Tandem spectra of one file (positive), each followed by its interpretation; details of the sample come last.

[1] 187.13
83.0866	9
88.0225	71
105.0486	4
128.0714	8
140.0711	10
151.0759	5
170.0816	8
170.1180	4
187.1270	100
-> Unassigned. Retention time: 333 s.

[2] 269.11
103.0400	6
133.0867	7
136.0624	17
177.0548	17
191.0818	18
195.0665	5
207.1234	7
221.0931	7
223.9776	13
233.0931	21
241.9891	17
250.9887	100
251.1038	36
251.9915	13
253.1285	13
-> Small ions: 136.0624 C5H6N5+, 133.0867 C6H13O3+, 103.0400 C4H7O3+. Retention time: 342 s.

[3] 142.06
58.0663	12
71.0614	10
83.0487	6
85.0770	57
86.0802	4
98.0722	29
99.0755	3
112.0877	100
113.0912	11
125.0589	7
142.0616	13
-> Small ions: 71.0614 C3H7N2+. Retention time: 343 s.

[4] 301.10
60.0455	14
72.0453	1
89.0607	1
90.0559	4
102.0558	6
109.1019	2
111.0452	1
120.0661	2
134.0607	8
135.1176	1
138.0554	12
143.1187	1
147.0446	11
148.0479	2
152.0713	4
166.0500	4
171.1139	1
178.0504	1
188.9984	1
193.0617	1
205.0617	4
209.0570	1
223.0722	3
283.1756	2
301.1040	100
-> Small ions: 138.0554 C7H8NO2+, 120.0661 C4H10NO3+, 111.0452 C6H7O2+, 109.1019 C8H13+, 102.0558 C4H8NO2+, 90.0559 C3H8NO2+, 72.0453 C3H6NO+. Retention time: 348 s.

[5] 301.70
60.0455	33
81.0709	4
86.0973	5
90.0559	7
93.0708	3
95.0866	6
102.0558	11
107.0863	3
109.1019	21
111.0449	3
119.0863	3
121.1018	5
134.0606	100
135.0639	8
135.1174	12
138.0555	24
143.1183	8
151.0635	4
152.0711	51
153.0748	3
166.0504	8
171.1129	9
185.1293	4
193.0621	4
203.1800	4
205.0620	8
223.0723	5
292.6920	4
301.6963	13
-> Small ions: 95.0866 C7H11+, 90.0559 C3H8NO2+, 86.0973 C5H12N+. Retention time: 354 s.

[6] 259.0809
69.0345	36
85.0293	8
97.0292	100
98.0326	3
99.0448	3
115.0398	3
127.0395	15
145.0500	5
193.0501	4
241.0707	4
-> Small ions: 127.0395 C6H7O3+, 97.0292 C5H5O2+, 85.0293 C4H5O2+, 69.0345 C4H5O+. Retention time: 368 s.

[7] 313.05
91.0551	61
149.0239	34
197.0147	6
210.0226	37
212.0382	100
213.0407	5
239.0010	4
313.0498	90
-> Small ions: 91.0551 C7H7+. Retention time: 383 s.

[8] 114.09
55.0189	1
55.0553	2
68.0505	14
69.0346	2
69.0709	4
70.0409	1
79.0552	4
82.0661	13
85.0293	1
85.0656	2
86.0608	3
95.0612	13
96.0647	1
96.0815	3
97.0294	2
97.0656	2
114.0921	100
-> Unknown. Retention time: 385 s.

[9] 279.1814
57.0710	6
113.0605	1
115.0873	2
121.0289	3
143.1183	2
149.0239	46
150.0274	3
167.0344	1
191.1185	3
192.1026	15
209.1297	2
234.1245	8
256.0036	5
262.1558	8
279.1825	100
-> No annotation. Retention time: 391 s.

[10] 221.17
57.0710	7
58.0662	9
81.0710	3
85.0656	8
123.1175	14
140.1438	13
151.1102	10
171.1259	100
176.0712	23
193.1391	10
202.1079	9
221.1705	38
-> No annotation. Retention time: 395 s.

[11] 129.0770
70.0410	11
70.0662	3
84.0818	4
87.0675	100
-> Unknown. Retention time: 402 s.

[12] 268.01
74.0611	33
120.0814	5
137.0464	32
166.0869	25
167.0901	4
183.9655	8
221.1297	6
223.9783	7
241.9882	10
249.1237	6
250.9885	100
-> Unassigned. Retention time: 406 s.

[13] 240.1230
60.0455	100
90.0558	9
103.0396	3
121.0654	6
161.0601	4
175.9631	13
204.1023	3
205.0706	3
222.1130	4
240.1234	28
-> Small ions: 121.0654 C8H9O+, 90.0558 C3H8NO2+. Retention time: 407 s.

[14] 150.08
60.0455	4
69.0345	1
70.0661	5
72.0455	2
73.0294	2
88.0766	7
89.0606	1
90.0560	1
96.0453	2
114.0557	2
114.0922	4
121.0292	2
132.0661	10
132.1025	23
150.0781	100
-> Small ions: 96.0453 C5H6NO+, 70.0661 C4H8N+. Retention time: 410 s.

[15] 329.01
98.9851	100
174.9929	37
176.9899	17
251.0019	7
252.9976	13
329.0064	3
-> Unassigned. Retention time: 417 s.

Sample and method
Species: Avena barbata
MS platform: Q Exactive
Study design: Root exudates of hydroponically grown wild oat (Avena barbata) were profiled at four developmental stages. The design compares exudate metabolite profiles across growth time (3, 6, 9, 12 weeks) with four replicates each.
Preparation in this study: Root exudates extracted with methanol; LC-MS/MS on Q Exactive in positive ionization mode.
Sample metadata: extract: methanol; method: positive mode, MS/MS, Q Exactive; time: 12 weeks; setting: hydroponic culture; material: root exudate
Study: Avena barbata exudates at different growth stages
Keywords: Plant exudates, LCMS, Avena
